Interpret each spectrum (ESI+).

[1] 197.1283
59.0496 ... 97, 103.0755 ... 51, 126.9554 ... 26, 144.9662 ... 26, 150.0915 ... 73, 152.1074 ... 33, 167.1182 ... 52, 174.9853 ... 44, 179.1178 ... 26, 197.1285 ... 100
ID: Ion C10H17N2O2+, likely [M+H]+ of C10H16N2O2; structure open. Estimated probability 0.83. Retention 57 s.
Peak formulas, by exact mass: 59.0496: C3H7O+; 103.0755: C5H11O2+ loss of C5H6N2; 150.0915: C9H12NO+ loss of CH5NO; 152.1074: C9H14NO+ loss of CH3NO; 167.1182: C9H15N2O+ loss of CH2O; 179.1178: C10H15N2O+ loss of H2O; 197.1285: C10H17N2O2+ precursor

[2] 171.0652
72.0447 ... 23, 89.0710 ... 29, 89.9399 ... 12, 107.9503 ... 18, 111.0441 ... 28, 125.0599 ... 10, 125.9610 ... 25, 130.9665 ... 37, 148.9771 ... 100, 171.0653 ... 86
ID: Best ion formula, uncertain: C8H11O4+. Much of the strong signal is not assigned to this ion. Retention 57 s.

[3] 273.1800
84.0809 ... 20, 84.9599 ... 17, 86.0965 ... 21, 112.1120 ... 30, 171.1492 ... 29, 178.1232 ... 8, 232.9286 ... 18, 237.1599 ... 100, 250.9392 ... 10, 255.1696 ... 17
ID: Ion C13H25N2O4+, likely [M+H]+ of C13H24N2O4; structure open. Estimated probability 0.81. Retention 65 s.
Peak formulas, by exact mass: 84.0809: C5H10N+; 86.0965: C5H12N+; 112.1120: C7H14N+; 171.1492: C9H19N2O+; 178.1232: C11H16NO+ loss of C2H9NO3; 237.1599: C13H21N2O2+ loss of 2 H2O; 255.1696: C13H23N2O3+ loss of H2O

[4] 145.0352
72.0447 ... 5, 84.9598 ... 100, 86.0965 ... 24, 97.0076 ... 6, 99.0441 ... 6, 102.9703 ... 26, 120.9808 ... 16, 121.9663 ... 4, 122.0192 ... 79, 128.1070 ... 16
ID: Low-mass fragments fit 99.0441 C5H7O2+. Retention 72 s.

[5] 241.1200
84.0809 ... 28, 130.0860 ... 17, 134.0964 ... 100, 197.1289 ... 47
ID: Low-mass fragments fit 134.0964 C9H12N+, 130.0860 C6H12NO2+, 84.0809 C5H10N+. Retention 75 s.

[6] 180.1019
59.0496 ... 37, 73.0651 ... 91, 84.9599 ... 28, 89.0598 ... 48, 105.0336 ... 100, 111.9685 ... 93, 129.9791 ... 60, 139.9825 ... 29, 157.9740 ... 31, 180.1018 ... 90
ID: The ion is C10H14NO2+. Retention 78 s.

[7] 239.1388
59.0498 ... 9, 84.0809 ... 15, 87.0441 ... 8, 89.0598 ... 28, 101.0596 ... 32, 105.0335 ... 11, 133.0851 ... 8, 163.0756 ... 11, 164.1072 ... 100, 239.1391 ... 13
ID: Best ion formula, uncertain: C12H19N2O3+. Estimated probability 0.76. Retention 82 s.
Peak formulas, by exact mass: 59.0498: C3H7O+; 84.0809: C5H10N+; 87.0441: C4H7O2+; 101.0596: C5H9O2+; 105.0335: C7H5O+; 163.0756: C10H11O2+ loss of C2H8N2O; 164.1072: C10H14NO+ loss of C2H5NO2; 239.1391: C12H19N2O3+ precursor
Candidates for C12H18N2O3 [M+H]+, with the chance of each: Cc1cc(C(=O)NCC(=O)O)c(C)n1C(C)C (0.16); none of these (0.84)

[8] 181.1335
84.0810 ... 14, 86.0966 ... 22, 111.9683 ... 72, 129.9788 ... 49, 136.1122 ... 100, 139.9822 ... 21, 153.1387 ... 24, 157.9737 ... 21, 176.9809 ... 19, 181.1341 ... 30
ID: The ion is C10H17N2O+. Retention 91 s.

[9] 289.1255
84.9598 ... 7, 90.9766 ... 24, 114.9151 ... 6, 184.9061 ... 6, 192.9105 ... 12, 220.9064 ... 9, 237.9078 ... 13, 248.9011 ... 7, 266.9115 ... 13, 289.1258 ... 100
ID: Reads as inorganic or metal-containing ion. Estimated probability 0.80. Retention 97 s.

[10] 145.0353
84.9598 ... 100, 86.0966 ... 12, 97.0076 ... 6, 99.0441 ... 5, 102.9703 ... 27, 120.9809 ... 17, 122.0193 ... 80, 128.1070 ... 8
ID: Low-mass fragments fit 99.0441 C5H7O2+. Retention 103 s.

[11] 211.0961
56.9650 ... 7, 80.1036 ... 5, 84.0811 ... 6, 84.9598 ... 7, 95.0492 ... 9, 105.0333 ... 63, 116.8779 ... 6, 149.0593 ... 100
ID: [M+H]+ of C11H14O4, probably 2-(2-Hydroxyethoxy)ethyl benzoate, O=C(OCCOCCO)c1ccccc1. Likely class: Benzene and substituted derivatives. Estimated probability 0.80. Retention 108 s.
Peak formulas, by exact mass: 95.0492: C6H7O+; 105.0333: C7H5O+ benzoyl; 149.0593: C9H9O2+ (*CCOC(=O)c1ccccc1)
Candidates for C11H14O4 [M+H]+, with the chance of each: 2-(2-Hydroxyethoxy)ethyl benzoate, O=C(OCCOCCO)c1ccccc1 (0.80); none of these (0.20)

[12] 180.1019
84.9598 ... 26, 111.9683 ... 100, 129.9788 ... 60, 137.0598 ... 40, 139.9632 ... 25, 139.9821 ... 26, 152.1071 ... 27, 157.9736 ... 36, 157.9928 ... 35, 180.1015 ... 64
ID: The ion is C10H14NO2+. This scan alone may not settle the call. Much of the strong signal is not assigned to this ion. Retention 108 s.

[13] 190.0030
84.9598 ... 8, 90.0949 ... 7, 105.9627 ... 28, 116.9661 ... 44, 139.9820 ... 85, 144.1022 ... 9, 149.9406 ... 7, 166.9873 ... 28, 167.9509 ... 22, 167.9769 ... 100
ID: Reads as inorganic or metal-containing ion. Estimated probability 0.80. Retention 110 s.

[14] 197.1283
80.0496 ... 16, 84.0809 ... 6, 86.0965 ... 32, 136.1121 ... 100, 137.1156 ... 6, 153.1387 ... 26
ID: Ion C10H17N2O2+, likely [M+H]+ of C10H16N2O2; structure open. Estimated probability 0.71. Retention 117 s.
Peak formulas, by exact mass: 80.0496: C5H6N+; 84.0809: C5H10N+; 86.0965: C5H12N+; 136.1121: C9H14N+ loss of CH3NO2; 153.1387: C9H17N2+ loss of CO2

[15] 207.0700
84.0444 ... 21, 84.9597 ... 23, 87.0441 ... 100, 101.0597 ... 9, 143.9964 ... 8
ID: Low-mass fragments fit 101.0597 C5H9O2+, 87.0441 C4H7O2+. Retention 119 s.

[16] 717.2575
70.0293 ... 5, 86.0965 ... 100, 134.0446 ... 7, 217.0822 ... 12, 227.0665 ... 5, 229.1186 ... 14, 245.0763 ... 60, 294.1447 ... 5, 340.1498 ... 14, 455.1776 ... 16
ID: Low-mass fragments fit 86.0965 C5H12N+, 70.0293 C3H4NO+. Retention 122 s.

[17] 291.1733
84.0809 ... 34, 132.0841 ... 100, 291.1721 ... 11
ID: Ion C13H27N2O3S+, likely [M+H]+ of C13H26N2O3S; structure open. Likely class: Carboxylic acids and derivatives. This scan alone may not settle the call. Estimated probability 0.89. Retention 124 s.
Peak formulas, by exact mass: 84.0809: C5H10N+; 132.0841: C6H14NS+; 291.1721: C13H27N2O3S+ precursor

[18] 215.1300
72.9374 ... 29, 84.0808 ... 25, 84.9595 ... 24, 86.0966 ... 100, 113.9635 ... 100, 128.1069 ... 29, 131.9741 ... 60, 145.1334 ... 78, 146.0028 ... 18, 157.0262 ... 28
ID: Reads as inorganic or metal-containing ion. This scan alone may not settle the call. Estimated probability 0.78. Retention 132 s.

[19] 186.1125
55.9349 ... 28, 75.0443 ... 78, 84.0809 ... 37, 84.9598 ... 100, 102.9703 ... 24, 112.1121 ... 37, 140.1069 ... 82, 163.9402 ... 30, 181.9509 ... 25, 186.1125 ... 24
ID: The ion is C9H16NO3+. This scan alone may not settle the call. Much of the strong signal is not assigned to this ion. Retention 150 s.

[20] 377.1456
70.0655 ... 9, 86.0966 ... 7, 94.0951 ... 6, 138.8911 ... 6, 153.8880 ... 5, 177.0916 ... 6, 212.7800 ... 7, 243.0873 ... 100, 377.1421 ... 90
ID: Low-mass fragments fit 86.0966 C5H12N+, 70.0655 C4H8N+. Ranked ion formulas (unconfirmed): C17H21N4O6+, score 0.40. Retention 150 s.

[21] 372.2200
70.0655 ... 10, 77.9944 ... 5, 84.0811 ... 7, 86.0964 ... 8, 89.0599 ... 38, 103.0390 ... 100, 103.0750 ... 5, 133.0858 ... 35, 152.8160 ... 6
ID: Ranked ion formulas (unconfirmed): C19H34NO4S+, score 0.90. The first would be C19H33NO4S as [M+H]+. Under C19H34NO4S+: fragments: 103.0750 C5H11O2+, 103.0390 C4H7O3+, 86.0964 C5H12N+, 84.0811 C5H10N+, 70.0655 C4H8N+. Retention 152 s.

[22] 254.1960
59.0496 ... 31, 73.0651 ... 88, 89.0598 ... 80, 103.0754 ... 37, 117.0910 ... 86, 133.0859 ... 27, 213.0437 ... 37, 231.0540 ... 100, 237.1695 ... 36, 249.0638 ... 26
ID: Ion C11H28NO5+, likely [M+NH4]+ of C11H24O5; structure open. Likely class: Organooxygen compounds. Estimated probability 0.98. Retention 158 s.
Peak formulas, by exact mass: 59.0496: C3H7O+; 73.0651: C4H9O+; 89.0598: C4H9O2+; 103.0754: C5H11O2+; 117.0910: C6H13O2+; 133.0859: C6H13O3+; 237.1695: C11H25O5+ loss of NH3
Candidates for C11H24O5 [M+NH4]+, with the chance of each: 1-[2-[2-(2-ethoxyethoxy)ethoxy]ethoxy]-2-methoxyethane, CCOCCOCCOCCOCCOC (0.30); none of these (0.70)

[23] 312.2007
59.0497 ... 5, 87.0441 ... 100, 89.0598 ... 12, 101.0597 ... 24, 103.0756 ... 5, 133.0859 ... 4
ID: Best ion formula, uncertain: C13H30NO7+. Estimated probability 0.66. Retention 163 s.
Peak formulas, by exact mass: 59.0497: C3H7O+; 87.0441: C4H7O2+; 89.0598: C4H9O2+; 101.0597: C5H9O2+; 103.0756: C5H11O2+; 133.0859: C6H13O3+
Candidates for C13H26O7 [M+NH4]+, with the chance of each: COCCOCCOCCOCCOCCC(=O)OC (0.07); COCCOCCOCCOCCOCCOC(C)=O (0.07); none of these (0.86)

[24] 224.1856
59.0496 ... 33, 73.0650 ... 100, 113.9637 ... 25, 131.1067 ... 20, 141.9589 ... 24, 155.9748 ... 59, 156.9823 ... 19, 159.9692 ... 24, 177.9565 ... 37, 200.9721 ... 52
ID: Ion C10H26NO4+, likely [M+NH4]+ of C10H22O4; structure open. Much of the strong signal is not assigned to this ion. Retention 168 s.

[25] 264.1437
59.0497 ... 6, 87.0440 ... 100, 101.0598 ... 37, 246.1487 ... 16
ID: Best ion formula, uncertain: C11H22NO6+. Estimated probability 0.53. Retention 171 s.
Peak formulas, by exact mass: 59.0497: C3H7O+; 87.0440: C4H7O2+; 101.0598: C5H9O2+

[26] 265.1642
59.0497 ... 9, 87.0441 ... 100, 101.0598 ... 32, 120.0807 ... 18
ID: Ranked ion formulas (unconfirmed): C12H25O6+, score 0.63. The first would be C12H24O6 as [M+H]+. Under C12H25O6+: fragments: 101.0598 C5H9O2+, 87.0441 C4H7O2+, 59.0497 C3H7O+. Retention 173 s.

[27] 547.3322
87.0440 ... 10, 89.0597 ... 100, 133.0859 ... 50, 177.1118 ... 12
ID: [M+H]+ of C24H50O13, probably dodecaethylene glycol, OCCOCCOCCOCCOCCOCCOCCOCCOCCOCCOCCOCCO. Likely class: Organooxygen compounds. Estimated probability 0.84. Retention 177 s.
Peak formulas, by exact mass: 87.0440: C4H7O2+; 89.0597: C4H9O2+ (*CCOCCO); 133.0859: C6H13O3+ (*CCOCCOCCO); 177.1118: C8H17O4+ (*CCOCCOCCOCCO)
Candidates for C24H50O13 [M+H]+, with the chance of each: dodecaethylene glycol, OCCOCCOCCOCCOCCOCCOCCOCCOCCOCCOCCOCCO (0.84); none of these (0.16)

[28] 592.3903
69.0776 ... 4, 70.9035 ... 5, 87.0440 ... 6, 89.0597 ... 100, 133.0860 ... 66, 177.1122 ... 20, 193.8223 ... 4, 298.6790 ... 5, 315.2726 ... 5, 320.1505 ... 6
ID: Ion C26H58NO13+, likely [M+NH4]+ of C26H54O13; structure open. Likely class: Organooxygen compounds. Estimated probability 0.75. Retention 178 s.
Peak formulas, by exact mass: 87.0440: C4H7O2+; 89.0597: C4H9O2+; 133.0860: C6H13O3+; 177.1122: C8H17O4+; 320.1505: C17H22NO5+
Candidates for C26H54O13 [M+NH4]+, with the chance of each: CCOCCOCCOCCOCCOCCOCCOCCOCCOCCOCCOCCOCCO (0.43); OCCOCCOCCOCCOCCOCCCCOCCOCCOCCOCCOCCOCCO (0.05); none of these (0.52)

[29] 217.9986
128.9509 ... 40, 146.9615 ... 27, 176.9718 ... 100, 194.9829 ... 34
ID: Reads as inorganic or metal-containing ion. Estimated probability 0.80. Retention 179 s.

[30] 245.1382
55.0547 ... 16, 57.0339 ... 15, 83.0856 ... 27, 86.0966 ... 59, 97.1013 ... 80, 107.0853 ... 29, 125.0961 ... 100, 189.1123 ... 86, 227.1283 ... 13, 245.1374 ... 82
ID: Losses from the precursor: H2O to 227.1283, C6H10O5 to 83.0856. Low-mass fragments fit 125.0961 C8H13O+, 107.0853 C8H11+, 97.1013 C7H13+, 86.0966 C5H12N+, 83.0856 C6H11+, 57.0339 C3H5O+, 55.0547 C4H7+. Retention 179 s.

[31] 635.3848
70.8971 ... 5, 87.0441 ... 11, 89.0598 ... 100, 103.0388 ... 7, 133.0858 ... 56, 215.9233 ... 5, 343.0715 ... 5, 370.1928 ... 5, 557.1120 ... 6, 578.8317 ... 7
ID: [M+H]+ of C28H58O15, probably HO-PEG14-OH, OCCOCCOCCOCCOCCOCCOCCOCCOCCOCCOCCOCCOCCOCCO. Estimated probability 0.80. Retention 188 s.
Peak formulas, by exact mass: 87.0441: C4H7O2+; 89.0598: C4H9O2+ (*CCOCCO); 103.0388: C4H7O3+; 133.0858: C6H13O3+ (*CCOCCOCCO)
Candidates for C28H58O15 [M+H]+, with the chance of each: HO-PEG14-OH, OCCOCCOCCOCCOCCOCCOCCOCCOCCOCCOCCOCCOCCOCCO (0.80); none of these (0.20)

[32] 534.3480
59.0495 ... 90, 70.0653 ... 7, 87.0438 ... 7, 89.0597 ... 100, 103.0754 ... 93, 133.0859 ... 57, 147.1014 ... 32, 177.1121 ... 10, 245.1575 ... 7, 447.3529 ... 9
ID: [M+NH4]+ of C23H48O12, probably COCCOCCOCCOCCOCCOCCOCCOCCOCCOCCOCCO. Likely class: Organooxygen compounds. Estimated probability 0.72. Retention 188 s.
Peak formulas, by exact mass: 59.0495: C3H7O+; 87.0438: C4H7O2+; 89.0597: C4H9O2+; 103.0754: C5H11O2+ (*CCOCCOC); 133.0859: C6H13O3+; 147.1014: C7H15O3+ (*CCOCCOCCOC); 177.1121: C8H17O4+
Candidates for C23H48O12 [M+NH4]+, with the chance of each: COCCOCCOCCOCCOCCOCCOCCOCCOCCOCCOCCO (0.72); none of these (0.28)

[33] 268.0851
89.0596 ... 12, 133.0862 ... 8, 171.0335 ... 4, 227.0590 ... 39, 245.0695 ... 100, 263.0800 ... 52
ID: Low-mass fragments fit 133.0862 C6H13O3+, 89.0596 C4H9O2+. Retention 194 s.

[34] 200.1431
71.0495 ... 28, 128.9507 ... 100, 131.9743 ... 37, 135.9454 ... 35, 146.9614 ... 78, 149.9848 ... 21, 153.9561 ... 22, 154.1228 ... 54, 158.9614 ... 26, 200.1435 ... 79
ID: Reads as inorganic or metal-containing ion. Estimated probability 0.80. Retention 194 s.

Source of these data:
Species: Homo sapiens
MS platform: Q Exactive
Preparation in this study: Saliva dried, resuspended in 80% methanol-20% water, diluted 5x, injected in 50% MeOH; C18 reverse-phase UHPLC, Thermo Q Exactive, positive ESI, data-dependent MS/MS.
Sample: time: 16:00 h; extract: 80% methanol; material: saliva
Data set: SEED - Saliva Dataset
